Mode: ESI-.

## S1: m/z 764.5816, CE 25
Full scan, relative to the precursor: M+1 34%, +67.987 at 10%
255.2328 (100) [C16H31O2-]
704.5602 (51) [C39H79NO7P- loss of C2H4O2]
466.3306 (8) [C23H49NO6P-]
227.2017 (5) [C14H27O2-]
Assignment: Ion C41H83NO9P-, likely [M+HCOO]- of C40H82NO7P; structure open. Class: Glycerophospholipids. Estimated probability 0.98. It comes off at 622 s.

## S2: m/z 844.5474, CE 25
281.2486 (100) [C18H33O2-]
327.2328 (44) [C22H31O2-]
784.5889 (43)
295.2644 (43) [C19H35O2-]
776.5604 (40) [C45H79NO7P- loss of CHNaO2]
357.2786 (39)
283.2430 (14) [C21H31-]
466.3306 (13)
293.2485 (13) [C19H33O2-]
267.2337 (10) [C17H31O2-]
255.2330 (10) [C16H31O2-]
798.6469 (5)
112.9837 (4)
528.9833 (4)
658.5851 (4)
745.9951 (4)
Assignment: Probably PE O-40:6, C45H80NO7P, as [M-H+HCOONa]-. This ion alone may not settle the call. Estimated probability 0.85. The spectrum may be mixed. It comes off at 617 s.

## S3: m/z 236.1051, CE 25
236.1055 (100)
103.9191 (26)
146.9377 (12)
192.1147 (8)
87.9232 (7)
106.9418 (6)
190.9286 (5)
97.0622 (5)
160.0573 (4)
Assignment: Likely inorganic or metal-containing ion. Estimated probability 0.80. It comes off at 618 s.

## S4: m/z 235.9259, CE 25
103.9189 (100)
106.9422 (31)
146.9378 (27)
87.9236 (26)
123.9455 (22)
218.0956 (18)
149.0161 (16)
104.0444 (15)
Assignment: Likely inorganic or metal-containing ion. Estimated probability 0.80. It comes off at 612 s.

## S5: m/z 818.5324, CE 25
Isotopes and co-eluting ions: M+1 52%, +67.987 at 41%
303.2330 (100) [C20H31O2-]
750.5438 (42)
281.2485 (17) [C18H33O2-]
464.3144 (17)
758.5809 (12)
259.2431 (7) [C19H31-]
282.2525 (6)
255.2329 (4) [C16H31O2-]
295.2634 (4) [C19H35O2-]
Assignment: Probably PE O-38:5, C43H78NO7P, as [M-H+HCOONa]-. This ion alone may not settle the call. Estimated probability 0.89. It comes off at 629 s.

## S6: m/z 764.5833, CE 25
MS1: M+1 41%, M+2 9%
255.2329 (100) [C16H31O2-]
704.5560 (52)
331.2648 (12) [C22H35O2-]
367.9373 (7)
699.0443 (7)
303.2342 (6)
Assignment: Ion C41H83NO9P-, likely [M+HCOO]- of C40H82NO7P; structure open. Estimated probability 0.96. It comes off at 637 s.

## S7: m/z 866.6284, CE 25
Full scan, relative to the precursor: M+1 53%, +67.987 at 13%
329.2485 (100) [C22H33O2-]
357.2798 (78) [C24H37O2-]
806.6076 (75) [C47H85NO7P- loss of C2H4O2]
281.2470 (35)
730.5390 (24) [C40H77NO8P-]
112.9835 (13)
494.3637 (12)
186.0505 (11)
269.2493 (10) [C17H33O2-]
273.9156 (10)
147.0769 (9)
Assignment: Tentatively the lipid PC O-40:5 (C48H88NO7P, [M+HCOO]-). Estimated probability 0.60. It comes off at 618 s.

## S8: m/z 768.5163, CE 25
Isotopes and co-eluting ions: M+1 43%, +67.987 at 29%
281.2486 (100) [C18H33O2-]
305.2487 (48) [C20H33O2-]
700.5284 (36) [C39H75NO7P- loss of CHNaO2]
283.2642 (18) [C18H35O2-]
436.2833 (8) [C21H43NO6P-]
255.2330 (7) [C16H31O2-]
253.2168 (6) [C16H29O2-]
Assignment: Probably PE O-34:2, C39H76NO7P, as [M-H+HCOONa]-. This ion alone may not settle the call. Estimated probability 0.88. It comes off at 626 s.

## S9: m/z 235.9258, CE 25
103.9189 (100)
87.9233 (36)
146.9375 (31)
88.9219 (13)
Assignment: Likely inorganic or metal-containing ion. Estimated probability 0.80. The spectrum may be mixed. It comes off at 631 s.

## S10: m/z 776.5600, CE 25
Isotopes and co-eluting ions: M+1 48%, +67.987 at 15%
329.2485 (100) [C22H33O2-]
776.5550 (26) [C45H79NO7P- precursor]
255.2327 (15) [C16H31O2-]
357.2808 (11) [C24H37O2-]
464.3187 (10)
716.5491 (10)
285.2577 (9) [C21H33-]
446.3050 (9) [C23H45NO5P-]
752.4661 (9)
485.0527 (8)
726.7411 (8)
584.2505 (7)
621.1060 (7)
684.7335 (7)
78.0019 (7)
Assignment: Best ion formula, uncertain: C45H79NO7P-. Estimated probability 0.61. It comes off at 640 s.

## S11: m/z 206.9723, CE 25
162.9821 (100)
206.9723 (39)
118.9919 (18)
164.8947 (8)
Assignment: Likely inorganic or metal-containing ion. Estimated probability 0.80. It comes off at 635 s.

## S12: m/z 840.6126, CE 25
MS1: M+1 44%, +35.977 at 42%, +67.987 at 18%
305.2490 (100) [C20H33O2-]
303.2329 (74) [C20H31O2-]
780.5903 (63) [C45H83NO7P- loss of C2H4O2]
579.6568 (47)
579.7419 (43)
281.2491 (39) [C18H33O2-]
123.8745 (22)
93.9501 (22)
466.3280 (18)
Assignment: Probably PC O-38:4, C46H86NO7P, as [M+HCOO]-. Estimated probability 0.81. It comes off at 638 s.

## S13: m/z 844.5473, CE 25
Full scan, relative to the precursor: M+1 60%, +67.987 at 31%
329.2486 (100) [C22H33O2-]
776.5589 (41)
281.2488 (24) [C18H33O2-]
784.5872 (11)
464.3146 (11)
295.2638 (9) [C19H35O2-]
285.2592 (7) [C21H33-]
446.3040 (5)
Assignment: Probably PE O-40:6, C45H80NO7P, as [M-H+HCOONa]-. This ion alone may not settle the call. Estimated probability 0.81. It comes off at 624 s.

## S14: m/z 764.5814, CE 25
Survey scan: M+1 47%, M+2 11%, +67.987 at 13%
255.2328 (100) [C16H31O2-]
704.5601 (47) [C39H79NO7P- loss of C2H4O2]
466.3297 (7) [C23H49NO6P-]
227.2013 (6) [C14H27O2-]
Assignment: Ion C41H83NO9P-, likely [M+HCOO]- of C40H82NO7P; structure open. Estimated probability 0.98. It comes off at 615 s.

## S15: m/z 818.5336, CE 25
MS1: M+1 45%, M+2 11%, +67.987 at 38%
303.2331 (100) [C20H31O2-]
750.5438 (34)
281.2487 (28) [C18H33O2-]
758.5815 (16)
464.3150 (14)
282.2523 (9)
267.2329 (8) [C17H31O2-]
259.2426 (7) [C19H31-]
269.2488 (6) [C17H33O2-]
255.2325 (4) [C16H31O2-]
446.3057 (4) [C30H40NO2-]
Assignment: Probably PE O-38:5, C43H78NO7P, as [M-H+HCOONa]-. This ion alone may not settle the call. Estimated probability 0.74. It comes off at 621 s.

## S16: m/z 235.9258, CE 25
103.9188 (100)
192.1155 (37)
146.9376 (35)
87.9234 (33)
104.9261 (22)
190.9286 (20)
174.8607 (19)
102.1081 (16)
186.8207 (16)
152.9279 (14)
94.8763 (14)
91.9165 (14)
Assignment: Likely inorganic or metal-containing ion. Estimated probability 0.80. It comes off at 620 s.

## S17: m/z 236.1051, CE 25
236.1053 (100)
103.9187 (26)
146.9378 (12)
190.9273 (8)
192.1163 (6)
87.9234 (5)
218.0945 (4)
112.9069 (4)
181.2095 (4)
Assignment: Likely inorganic or metal-containing ion. Estimated probability 0.80. The spectrum may be mixed. It comes off at 636 s.

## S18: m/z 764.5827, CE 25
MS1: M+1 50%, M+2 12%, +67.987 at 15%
255.2328 (100) [C16H31O2-]
704.5602 (44) [C39H79NO7P- loss of C2H4O2]
466.3306 (6) [C23H49NO6P-]
331.2642 (6) [C22H35O2-]
227.2007 (5) [C14H27O2-]
Assignment: Ion C41H83NO9P-, likely [M+HCOO]- of C40H82NO7P; structure open. Estimated probability 0.98. It comes off at 629 s.

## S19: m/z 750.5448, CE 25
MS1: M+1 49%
303.2330 (100) [C20H31O2-]
750.5411 (14) [C43H77NO7P- precursor]
464.3162 (11)
259.2432 (7) [C19H31-]
Assignment: Probably PE O-38:5, C43H78NO7P, as [M-H]-. Estimated probability 0.90. It comes off at 642 s.

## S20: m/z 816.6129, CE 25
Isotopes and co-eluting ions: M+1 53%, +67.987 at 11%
279.2328 (100) [C18H31O2-]
281.2484 (99) [C18H33O2-]
756.5909 (77) [C43H83NO7P- loss of C2H4O2]
729.5469 (15) [C44H76NO5P-•]
307.2641 (15) [C20H35O2-]
311.2952 (13) [C20H39O2-]
152.9952 (11) [C3H6O5P-]
447.2872 (8) [C23H44O6P-]
419.2571 (7) [C21H40O6P-]
492.3436 (7)
283.2647 (7) [C18H35O2-]
494.3621 (7) [C25H53NO6P-]
84.0671 (5)
309.2807 (4) [C20H37O2-]
Assignment: Tentatively the lipid PC O-36:2 (C44H86NO7P, [M+HCOO]-). Estimated probability 0.51. It comes off at 635 s.

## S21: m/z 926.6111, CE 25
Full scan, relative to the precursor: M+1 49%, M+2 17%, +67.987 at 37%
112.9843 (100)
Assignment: Composition C48H90NNaO12P-; not identified further. This ion alone may not settle the call. It comes off at 637 s.

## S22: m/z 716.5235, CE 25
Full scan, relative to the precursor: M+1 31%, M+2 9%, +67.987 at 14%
281.2488 (100) [C18H33O2-]
253.2170 (41) [C16H29O2-]
255.2332 (41) [C16H31O2-]
716.5224 (19) [C39H75NO8P- precursor]
283.2642 (11) [C18H35O2-]
323.2511 (7)
359.2848 (7)
577.4526 (6)
Assignment: Ion C39H75NO8P-, likely [M-H]- of C39H76NO8P; structure open. Estimated probability 1.00. It comes off at 611 s.

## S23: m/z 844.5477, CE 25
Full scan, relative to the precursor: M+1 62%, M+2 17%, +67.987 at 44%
329.2485 (100) [C22H33O2-]
776.5645 (52)
281.2478 (41) [C18H33O2-]
784.5867 (29)
293.2479 (18) [C19H33O2-]
285.2582 (14) [C21H33-]
464.3177 (12) [C30H42NO3-]
295.2627 (11) [C17H36NaO2-]
112.9846 (9) [C2H2NaO4-]
341.1136 (9) [C14H23NaO6P-]
224.2018 (8) [C14H26NO-]
219.2048 (7)
89.8947 (7)
109.9478 (7)
Assignment: Probably PE O-40:6, C45H80NO7P, as [M-H+HCOONa]-. This ion alone may not settle the call. Estimated probability 0.78. It comes off at 633 s.

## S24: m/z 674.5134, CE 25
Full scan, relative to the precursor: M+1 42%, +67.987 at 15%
255.2328 (100) [C16H31O2-]
227.2013 (22) [C14H27O2-]
674.5113 (19) [C37H73NO7P- precursor]
182.0760 (4)
318.9732 (4)
504.8997 (4)
Assignment: Best ion formula, uncertain: C37H73NO7P-. Estimated probability 0.81. It comes off at 623 s.

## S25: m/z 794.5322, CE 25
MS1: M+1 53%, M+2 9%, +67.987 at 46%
281.2486 (100) [C18H33O2-]
726.5439 (32) [C41H77NO7P- loss of CHNaO2]
331.2649 (23) [C22H35O2-]
307.2652 (8)
462.3008 (8)
283.2635 (8) [C18H35O2-]
333.2800 (8) [C22H37O2-]
Assignment: Probably PE O-36:3, C41H78NO7P, as [M-H+HCOONa]-. This ion alone may not settle the call. Estimated probability 0.89. It comes off at 631 s.

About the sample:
Source: Homo sapiens
Mass spectrometer: Thermo Q Exactive Orbitrap
Study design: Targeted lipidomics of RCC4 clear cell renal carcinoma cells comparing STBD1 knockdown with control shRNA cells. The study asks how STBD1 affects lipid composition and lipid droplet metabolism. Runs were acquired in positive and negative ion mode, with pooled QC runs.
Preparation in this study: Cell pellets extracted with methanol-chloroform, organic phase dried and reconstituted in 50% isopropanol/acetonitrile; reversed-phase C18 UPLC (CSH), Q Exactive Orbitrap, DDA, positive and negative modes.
Material: renal cancer cells
Strain: RCC4
Medium: DMEM with 10% fetal bovine serum
Method: negative ion mode
Genotype: STBD1 knockdown (shSTBD1)
Extract: methanol-chloroform lipid extraction
Study: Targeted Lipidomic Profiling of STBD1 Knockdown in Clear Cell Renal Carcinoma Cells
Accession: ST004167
